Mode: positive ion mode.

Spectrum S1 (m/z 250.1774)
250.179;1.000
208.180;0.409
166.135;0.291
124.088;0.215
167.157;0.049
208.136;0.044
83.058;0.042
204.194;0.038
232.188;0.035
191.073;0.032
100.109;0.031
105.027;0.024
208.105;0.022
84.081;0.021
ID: [M+Na]+ of C13H25NO2; a weak lead is 13-aminotridec-8-enoic acid, NCCCCC=CCCCCCCC(=O)O or something close to it. Class: Fatty Acyls. Another ion of the same compound would help confirm this. Retention 3.1 min.
Fragment ions: 84.081 = C5H10N+; 250.179 = C13H25NNaO2+ precursor

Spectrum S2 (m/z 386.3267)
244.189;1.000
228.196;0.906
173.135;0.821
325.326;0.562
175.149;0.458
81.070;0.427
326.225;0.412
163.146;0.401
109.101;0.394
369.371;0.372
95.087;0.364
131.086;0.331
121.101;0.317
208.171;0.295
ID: Small ions: 131.086 C10H11+, 95.087 C7H11+, 81.070 C6H9+. Formula: undetermined. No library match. Retention 3.1 min.

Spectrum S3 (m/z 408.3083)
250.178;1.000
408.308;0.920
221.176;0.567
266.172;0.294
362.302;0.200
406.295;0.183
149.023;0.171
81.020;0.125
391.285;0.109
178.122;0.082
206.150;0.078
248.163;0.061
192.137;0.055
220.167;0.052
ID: Best ion formula, uncertain: C24H42NO4+. This scan alone may not settle the call. Retention 3.1 min.

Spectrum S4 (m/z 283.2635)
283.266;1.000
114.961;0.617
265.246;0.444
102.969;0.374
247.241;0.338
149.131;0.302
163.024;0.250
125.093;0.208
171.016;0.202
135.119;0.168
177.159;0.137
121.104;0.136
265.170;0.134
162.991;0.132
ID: Best ion formula, uncertain: C18H35O2+. Much of the strong signal is not assigned to this ion. Retention 3.1 min.

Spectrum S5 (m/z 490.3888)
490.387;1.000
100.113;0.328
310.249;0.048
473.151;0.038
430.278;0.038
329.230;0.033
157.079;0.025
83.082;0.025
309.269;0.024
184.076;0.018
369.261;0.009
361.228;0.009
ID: C30H52NO4+; most likely C30H51NO4 as [M+H]+. No structure assigned. Class: Steroids and steroid derivatives. This scan alone may not settle the call. Retention 3.1 min.
Fragment ions: 100.113 = C6H14N+; 184.076 = C12H10NO+; 490.387 = C30H52NO4+ precursor

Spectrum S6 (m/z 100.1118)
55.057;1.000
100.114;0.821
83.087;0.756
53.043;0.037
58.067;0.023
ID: Best ion formula, uncertain: C6H14N+. This scan alone may not settle the call. Retention 3.1 min.

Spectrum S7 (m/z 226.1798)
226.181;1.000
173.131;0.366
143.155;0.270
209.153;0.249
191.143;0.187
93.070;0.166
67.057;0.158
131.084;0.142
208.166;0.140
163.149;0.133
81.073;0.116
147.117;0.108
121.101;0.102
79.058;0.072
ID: Composition C13H24NO2+; not identified further. This scan alone may not settle the call. Retention 3.3 min.

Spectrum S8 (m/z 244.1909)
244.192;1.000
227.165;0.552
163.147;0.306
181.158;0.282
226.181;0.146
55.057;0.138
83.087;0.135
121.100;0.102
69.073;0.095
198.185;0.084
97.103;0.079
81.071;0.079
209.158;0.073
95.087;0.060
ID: Composition C13H26NO3+; not identified further. Another ion of the same compound would help confirm this. Retention 3.3 min.

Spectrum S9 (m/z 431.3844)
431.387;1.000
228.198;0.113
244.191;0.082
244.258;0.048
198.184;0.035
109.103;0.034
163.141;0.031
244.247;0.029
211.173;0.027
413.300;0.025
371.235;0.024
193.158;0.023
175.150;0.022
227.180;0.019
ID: Formula: undetermined. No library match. Retention 3.3 min.

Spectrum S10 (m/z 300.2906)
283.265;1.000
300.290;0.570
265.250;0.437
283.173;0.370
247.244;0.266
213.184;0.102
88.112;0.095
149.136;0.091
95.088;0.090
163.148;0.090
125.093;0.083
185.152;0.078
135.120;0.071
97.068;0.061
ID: A weak lead: FA 18:1, C18H34O2, [M+NH4]+. This scan alone may not settle the call. Retention 3.4 min.
Fragment ions: 163.148 = C12H19+; 213.184 = C13H25O2+ (C5H13N lost); 247.244 = C18H31+ (2 H2O + NH3 lost); 283.265 = C18H35O2+ (NH3 lost); 300.290 = C18H38NO2+ precursor

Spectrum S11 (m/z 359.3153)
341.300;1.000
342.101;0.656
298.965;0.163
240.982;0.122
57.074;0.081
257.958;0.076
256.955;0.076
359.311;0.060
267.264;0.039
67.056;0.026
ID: Composition C21H43O4+; not identified further. This scan alone may not settle the call. Retention 3.5 min.

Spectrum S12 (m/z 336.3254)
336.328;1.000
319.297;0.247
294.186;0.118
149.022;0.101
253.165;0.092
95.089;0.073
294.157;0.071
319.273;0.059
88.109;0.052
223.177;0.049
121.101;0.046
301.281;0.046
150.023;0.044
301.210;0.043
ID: Best ion formula, uncertain: C22H42NO+. This scan alone may not settle the call. Retention 3.7 min.

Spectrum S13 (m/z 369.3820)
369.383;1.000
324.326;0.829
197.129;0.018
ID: Best ion formula, uncertain: C23H49N2O+. This scan alone may not settle the call. Retention 4.4 min.
Possible structures for C23H48N2O [M+H]+ (probability): 16% Stearamidopropyl dimethylamine, CCCCCCCCCCCCCCCCCC(=O)NCCCN(C)C; 9% N-[3-(dimethylamino)propyl]-16-methylheptadecanamide, CC(C)CCCCCCCCCCCCCCC(=O)NCCCN(C)C; 75% not listed
Fragment ions: 324.326 = C21H42NO+ (C2H7N lost); 369.383 = C23H49N2O+ precursor

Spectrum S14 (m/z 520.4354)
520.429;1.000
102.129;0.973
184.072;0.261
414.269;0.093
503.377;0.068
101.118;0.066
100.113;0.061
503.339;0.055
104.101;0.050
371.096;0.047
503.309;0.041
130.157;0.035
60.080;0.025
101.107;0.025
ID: Small ions: 102.129 C6H16N+, 100.113 C6H14N+. Formula: undetermined. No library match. Retention 4.7 min.

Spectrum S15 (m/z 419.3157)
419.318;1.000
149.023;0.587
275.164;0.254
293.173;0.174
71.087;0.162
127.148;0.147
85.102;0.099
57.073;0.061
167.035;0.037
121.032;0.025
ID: Likely Diisononyl phthalate, CC(C)CCCCCCOC(=O)c1ccccc1C(=O)OCCCCCCC(C)C or a close isomer (C26H42O4, [M+H]+). Class: Benzene and substituted derivatives. Retention 4.8 min.
Possible structures for C26H42O4 [M+H]+ (probability): 76% Diisononyl phthalate, CC(C)CCCCCCOC(=O)c1ccccc1C(=O)OCCCCCCC(C)C; 8% Bis(3,5,5-trimethylhexyl) phthalate, CC(CCOC(=O)c1ccccc1C(=O)OCCC(C)CC(C)(C)C)CC(C)(C)C; 16% not listed
Fragment ions: 85.102 = C6H13+; 127.148 = C9H19+; 149.023 = C8H5O3+; 275.164 = C17H23O3+; 419.318 = C26H43O4+ precursor

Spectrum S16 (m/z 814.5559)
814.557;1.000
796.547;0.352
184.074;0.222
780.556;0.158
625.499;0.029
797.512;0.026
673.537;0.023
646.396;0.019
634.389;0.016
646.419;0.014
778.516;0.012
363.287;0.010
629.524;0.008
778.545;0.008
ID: Best ion formula, uncertain: C44H81NO10P+. Class: Glycerophospholipids. Retention 4.9 min.
Fragment ions: 184.074 = C5H15NO4P+; 625.499 = C37H70O5P+; 796.547 = C44H79NO9P+ (H2O lost); 814.557 = C44H81NO10P+ precursor

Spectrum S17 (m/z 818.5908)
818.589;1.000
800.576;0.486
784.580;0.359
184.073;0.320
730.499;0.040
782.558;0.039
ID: A weak lead: PC 36:2;O2, C44H84NO10P, [M+H]+. Retention 5.0 min.
Fragment ions: 184.073 = C5H15NO4P+; 730.499 = C39H73NO9P+ (C5H12O lost); 800.576 = C44H83NO9P+ (H2O lost); 818.589 = C44H85NO10P+ precursor

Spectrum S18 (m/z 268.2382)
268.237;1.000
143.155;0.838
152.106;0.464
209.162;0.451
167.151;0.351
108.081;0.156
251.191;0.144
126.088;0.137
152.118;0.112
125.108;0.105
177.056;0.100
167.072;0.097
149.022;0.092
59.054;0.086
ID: Small ions: 152.118 C8H14N3+, 143.155 C8H19N2+, 125.108 C7H13N2+, 108.081 C7H10N+. Formula: undetermined. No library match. Retention 5.1 min.

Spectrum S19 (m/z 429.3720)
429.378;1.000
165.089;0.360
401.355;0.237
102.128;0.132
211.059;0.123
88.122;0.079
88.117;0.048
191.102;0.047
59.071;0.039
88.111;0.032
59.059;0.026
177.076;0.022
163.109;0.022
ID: Composition C29H49O2+; not identified further. This scan alone may not settle the call. Retention 5.2 min.

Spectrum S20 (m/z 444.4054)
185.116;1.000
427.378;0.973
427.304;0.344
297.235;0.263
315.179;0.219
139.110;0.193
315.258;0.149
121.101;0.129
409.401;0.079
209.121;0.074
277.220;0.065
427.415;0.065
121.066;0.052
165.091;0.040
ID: Composition C26H54NO4+; not identified further. This scan alone may not settle the call. Retention 5.8 min.

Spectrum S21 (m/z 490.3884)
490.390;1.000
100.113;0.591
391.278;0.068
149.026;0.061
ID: Best ion formula, uncertain: C30H52NO4+. This scan alone may not settle the call. Retention 7.4 min.
Fragment ions: 100.113 = C6H14N+; 490.390 = C30H52NO4+ precursor

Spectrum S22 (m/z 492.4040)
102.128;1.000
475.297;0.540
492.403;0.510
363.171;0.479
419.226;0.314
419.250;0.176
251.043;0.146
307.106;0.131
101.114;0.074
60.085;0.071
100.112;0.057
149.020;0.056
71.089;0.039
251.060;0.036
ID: Best ion formula, uncertain: C30H54NO4+. The call may need more than this one scan. Retention 7.4 min.

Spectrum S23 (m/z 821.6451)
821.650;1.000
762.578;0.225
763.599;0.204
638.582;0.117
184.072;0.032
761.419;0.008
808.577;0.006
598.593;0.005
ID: Likely the lipid SM 41:2;O2 (C46H91N2O6P, [M+Na]+). Retention 7.7 min.
Fragment ions: 762.578 = C43H82NNaO6P+ (C3H9N lost); 763.599 = C44H85NaO6P+ (C2H6N2 lost); 821.650 = C46H91N2NaO6P+ precursor

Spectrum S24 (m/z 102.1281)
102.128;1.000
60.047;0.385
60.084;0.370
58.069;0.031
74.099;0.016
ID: Best ion formula, uncertain: C6H16N+. Retention 7.8 min.

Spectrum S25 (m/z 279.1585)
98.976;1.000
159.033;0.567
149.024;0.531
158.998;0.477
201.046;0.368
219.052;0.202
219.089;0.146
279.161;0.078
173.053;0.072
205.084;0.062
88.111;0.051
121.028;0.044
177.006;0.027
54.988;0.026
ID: Best ion formula, uncertain: C16H23O4+. May be an in-source fragment. Much of the strong signal is not assigned to this ion. Retention 7.8 min.

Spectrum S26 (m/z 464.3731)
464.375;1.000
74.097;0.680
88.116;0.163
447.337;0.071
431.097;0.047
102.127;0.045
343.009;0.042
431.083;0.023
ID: Best ion formula, uncertain: C28H50NO4+. Class: Steroids and steroid derivatives. Retention 8.3 min.
Fragment ions: 74.097 = C4H12N+; 464.375 = C28H50NO4+ precursor

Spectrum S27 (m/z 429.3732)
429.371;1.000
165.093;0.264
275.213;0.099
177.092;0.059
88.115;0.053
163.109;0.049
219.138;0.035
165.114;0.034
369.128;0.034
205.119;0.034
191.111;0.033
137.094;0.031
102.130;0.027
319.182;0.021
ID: Composition C29H49O2+; not identified further. Retention 8.5 min.

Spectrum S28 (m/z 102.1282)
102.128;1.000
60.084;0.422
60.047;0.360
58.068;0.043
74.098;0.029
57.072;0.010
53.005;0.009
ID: Best ion formula, uncertain: C6H16N+. Retention 8.6 min.

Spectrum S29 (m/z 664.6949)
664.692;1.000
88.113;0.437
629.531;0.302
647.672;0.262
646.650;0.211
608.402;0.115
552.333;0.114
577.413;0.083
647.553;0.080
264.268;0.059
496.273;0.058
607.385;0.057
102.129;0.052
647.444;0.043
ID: Neutral losses: NH3 to 647.672. Small ions: 102.129 C6H16N+, 88.113 C5H14N+. Formula: undetermined. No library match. Retention 8.8 min.

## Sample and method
Source: Mus musculus
Study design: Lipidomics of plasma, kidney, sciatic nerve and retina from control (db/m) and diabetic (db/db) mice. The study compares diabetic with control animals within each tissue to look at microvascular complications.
Sample: material: plasma; enos background: +/+; health: diabetic; genotype: db/db
Study: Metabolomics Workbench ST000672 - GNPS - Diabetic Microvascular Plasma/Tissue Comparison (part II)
